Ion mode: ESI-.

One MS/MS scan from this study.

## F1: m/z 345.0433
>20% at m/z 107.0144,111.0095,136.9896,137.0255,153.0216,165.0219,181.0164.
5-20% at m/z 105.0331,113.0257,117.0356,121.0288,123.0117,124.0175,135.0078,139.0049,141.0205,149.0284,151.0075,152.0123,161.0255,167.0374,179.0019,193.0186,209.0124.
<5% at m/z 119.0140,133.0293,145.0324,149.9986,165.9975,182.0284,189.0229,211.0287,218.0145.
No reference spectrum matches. Candidate ion formulas, none certain: C12H14ClN4O4S- (100% of fragment height). Low-mass fragments fit 111.0095 C5H3O3-.
